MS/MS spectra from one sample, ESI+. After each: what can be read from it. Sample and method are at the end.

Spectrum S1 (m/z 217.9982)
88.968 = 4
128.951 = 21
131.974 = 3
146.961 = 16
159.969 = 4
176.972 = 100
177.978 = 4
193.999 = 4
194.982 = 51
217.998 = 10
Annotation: Reads as inorganic or metal-containing ion. (p = 0.80). RT 0.4 min.

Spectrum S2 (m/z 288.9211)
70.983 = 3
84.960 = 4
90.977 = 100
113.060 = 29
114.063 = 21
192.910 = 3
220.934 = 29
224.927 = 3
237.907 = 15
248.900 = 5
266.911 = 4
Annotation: Reads as inorganic or metal-containing ion. This scan alone may not settle the call. (p = 0.53). RT 0.4 min.

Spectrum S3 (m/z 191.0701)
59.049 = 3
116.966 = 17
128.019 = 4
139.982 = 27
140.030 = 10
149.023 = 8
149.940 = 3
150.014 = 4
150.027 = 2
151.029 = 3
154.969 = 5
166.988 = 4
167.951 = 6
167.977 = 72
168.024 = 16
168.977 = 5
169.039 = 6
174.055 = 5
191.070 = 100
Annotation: Best ion formula, uncertain: C11H11O3+. This scan alone may not settle the call. Much of the strong signal is not assigned to this ion. RT 0.5 min.

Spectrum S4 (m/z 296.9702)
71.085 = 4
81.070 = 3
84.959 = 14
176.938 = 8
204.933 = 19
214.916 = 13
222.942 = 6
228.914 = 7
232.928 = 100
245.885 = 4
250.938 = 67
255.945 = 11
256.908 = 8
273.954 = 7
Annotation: Reads as inorganic or metal-containing ion. (p = 0.80). RT 0.5 min.

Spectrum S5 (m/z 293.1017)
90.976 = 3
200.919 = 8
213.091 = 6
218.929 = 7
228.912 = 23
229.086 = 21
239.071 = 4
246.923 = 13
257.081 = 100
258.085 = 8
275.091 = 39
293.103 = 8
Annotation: [M+H]+ of C15H16O6, probably Altenuene, COc1cc(O)c2c(c1)C1=CC(O)C(O)CC1(C)OC2=O. (p = 0.81). RT 0.5 min.
Fragment ions: 213.091 = C14H13O2+ (loss of CH4O4); 229.086 = C14H13O3+ (loss of CH2O2 + H2O); 257.081 = C15H13O4+ (loss of 2 H2O); 275.091 = C15H15O5+ (loss of H2O); 293.103 = precursor
Possible structures for C15H16O6 [M+H]+ (probability): Altenuene, COc1cc(O)c2c(c1)C1=CC(O)C(O)CC1(C)OC2=O, p=0.81; not listed, p=0.19

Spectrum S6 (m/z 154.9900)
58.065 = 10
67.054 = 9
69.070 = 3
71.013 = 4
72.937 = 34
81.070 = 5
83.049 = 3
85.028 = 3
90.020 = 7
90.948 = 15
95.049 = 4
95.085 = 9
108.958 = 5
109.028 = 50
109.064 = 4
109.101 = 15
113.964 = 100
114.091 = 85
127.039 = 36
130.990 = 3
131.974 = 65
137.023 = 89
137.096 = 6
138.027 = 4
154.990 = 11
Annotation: Reads as iron adduct ion (FeC4H7N2O+). (p = 0.93). RT 0.5 min.

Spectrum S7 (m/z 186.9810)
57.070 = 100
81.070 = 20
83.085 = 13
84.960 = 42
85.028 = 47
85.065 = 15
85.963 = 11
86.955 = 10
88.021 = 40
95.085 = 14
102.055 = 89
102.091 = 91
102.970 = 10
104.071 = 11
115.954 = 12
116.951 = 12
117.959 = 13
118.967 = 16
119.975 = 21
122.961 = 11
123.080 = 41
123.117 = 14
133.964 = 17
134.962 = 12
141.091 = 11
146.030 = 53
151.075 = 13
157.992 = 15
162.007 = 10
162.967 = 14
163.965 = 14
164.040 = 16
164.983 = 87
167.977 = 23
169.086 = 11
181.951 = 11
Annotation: Not annotated. RT 0.6 min.

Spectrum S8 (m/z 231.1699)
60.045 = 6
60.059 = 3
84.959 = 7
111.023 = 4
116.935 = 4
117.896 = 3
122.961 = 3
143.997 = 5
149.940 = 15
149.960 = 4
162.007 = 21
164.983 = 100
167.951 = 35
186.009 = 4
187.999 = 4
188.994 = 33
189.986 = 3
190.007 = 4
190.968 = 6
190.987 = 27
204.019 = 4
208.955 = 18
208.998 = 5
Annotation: Best ion formula, uncertain: C11H23N2O3+. This scan alone may not settle the call. Much of the strong signal is not assigned to this ion. RT 0.6 min.

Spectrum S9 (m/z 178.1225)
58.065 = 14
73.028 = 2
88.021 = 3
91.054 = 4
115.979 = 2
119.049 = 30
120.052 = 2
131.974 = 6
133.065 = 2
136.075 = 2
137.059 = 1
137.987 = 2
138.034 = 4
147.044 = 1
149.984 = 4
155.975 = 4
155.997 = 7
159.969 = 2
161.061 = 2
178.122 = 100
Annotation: Composition C11H16NO+; not identified further. This scan alone may not settle the call. (p = 0.97). RT 0.6 min.
Fragment ions: 58.065 = C3H8N+ (loss of C8H8O); 91.054 = C7H7+ (loss of C4H9NO); 119.049 = C8H7O+ (loss of C3H9N); 133.065 = C9H9O+ (loss of C2H7N); 136.075 = C8H10NO+ (loss of C3H6); 178.122 = precursor
Possible structures for C11H16NO [M]+ (probability): (2-formylphenyl)methyl-trimethylazanium, C[N+](C)(C)Cc1ccccc1C=O, p=0.17; trimethyl(phenacyl)azanium, C[N+](C)(C)CC(=O)c1ccccc1, p=0.04; (3-formylphenyl)methyl-trimethylazanium, C[N+](C)(C)Cc1cccc(C=O)c1, p=0.04; not listed, p=0.75

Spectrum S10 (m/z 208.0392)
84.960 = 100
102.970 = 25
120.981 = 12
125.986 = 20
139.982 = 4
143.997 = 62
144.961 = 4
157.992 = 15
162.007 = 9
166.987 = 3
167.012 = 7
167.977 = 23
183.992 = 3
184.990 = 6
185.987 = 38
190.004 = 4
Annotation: Reads as calcium adduct ion (CaC7H10N3O2+). (p = 0.63). RT 0.6 min.

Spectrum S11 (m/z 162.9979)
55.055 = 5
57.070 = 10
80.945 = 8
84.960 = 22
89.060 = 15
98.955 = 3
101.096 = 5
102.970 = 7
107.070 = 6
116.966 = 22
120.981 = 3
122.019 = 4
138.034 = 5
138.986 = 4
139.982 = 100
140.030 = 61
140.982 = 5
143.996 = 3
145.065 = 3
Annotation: Reads as inorganic or metal-containing ion. (p = 0.80). RT 0.6 min.

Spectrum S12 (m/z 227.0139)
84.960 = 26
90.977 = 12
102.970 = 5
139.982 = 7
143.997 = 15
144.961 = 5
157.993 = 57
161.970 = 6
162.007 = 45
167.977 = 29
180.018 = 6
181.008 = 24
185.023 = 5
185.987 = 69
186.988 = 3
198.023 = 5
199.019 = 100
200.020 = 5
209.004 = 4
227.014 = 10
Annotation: Mass differences fit CO to 199.019, CH2O2 to 181.008. RT 0.7 min.

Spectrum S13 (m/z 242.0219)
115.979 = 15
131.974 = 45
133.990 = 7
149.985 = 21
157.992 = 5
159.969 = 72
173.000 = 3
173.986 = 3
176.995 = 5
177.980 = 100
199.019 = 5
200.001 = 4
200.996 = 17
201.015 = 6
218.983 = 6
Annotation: Reads as inorganic or metal-containing ion. (p = 0.80). RT 0.7 min.

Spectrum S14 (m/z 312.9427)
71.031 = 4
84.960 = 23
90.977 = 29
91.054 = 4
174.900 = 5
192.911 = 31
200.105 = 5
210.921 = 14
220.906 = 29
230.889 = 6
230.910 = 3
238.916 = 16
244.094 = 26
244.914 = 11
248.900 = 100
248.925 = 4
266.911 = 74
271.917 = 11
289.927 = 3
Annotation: Reads as inorganic or metal-containing ion. (p = 0.80). RT 0.7 min.

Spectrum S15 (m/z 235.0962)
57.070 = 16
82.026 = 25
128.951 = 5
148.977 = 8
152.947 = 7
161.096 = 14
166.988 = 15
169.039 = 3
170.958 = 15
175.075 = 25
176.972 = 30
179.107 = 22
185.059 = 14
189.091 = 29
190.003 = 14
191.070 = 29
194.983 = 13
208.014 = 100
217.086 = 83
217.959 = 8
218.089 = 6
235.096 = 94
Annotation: Likely formula C13H14O4 ([M+H]+, ion C13H15O4+). (p = 0.80). RT 0.7 min.
Fragment ions: 57.070 = C4H9+ (loss of C9H6O4); 161.096 = C11H13O+ (loss of C2H2O3); 175.075 = C11H11O2+ (loss of C2H4O2); 179.107 = C11H15O2+ (loss of C2O2); 185.059 = C12H9O2+ (loss of CH6O2); 189.091 = C12H13O2+ (loss of CH2O2); 191.070 = C11H11O3+ (loss of C2H4O); 217.086 = C13H13O3+ (loss of H2O); 235.096 = precursor

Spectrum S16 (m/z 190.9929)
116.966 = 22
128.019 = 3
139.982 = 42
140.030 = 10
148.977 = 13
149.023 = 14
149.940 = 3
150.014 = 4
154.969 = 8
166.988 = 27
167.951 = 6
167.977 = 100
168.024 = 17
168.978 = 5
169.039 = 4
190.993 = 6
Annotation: Reads as inorganic or metal-containing ion. (p = 0.80). RT 0.7 min.

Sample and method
Sample origin: Alternaria
Instrument: Q Exactive
Preparation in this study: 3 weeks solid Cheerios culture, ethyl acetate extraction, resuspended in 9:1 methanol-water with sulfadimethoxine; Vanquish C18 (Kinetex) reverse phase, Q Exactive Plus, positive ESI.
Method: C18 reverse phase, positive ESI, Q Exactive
Extract: ethyl acetate
Material: fungal culture extract
Time: 3 weeks
Data set: Chemical and Genetic Fungal Diversity
MassIVE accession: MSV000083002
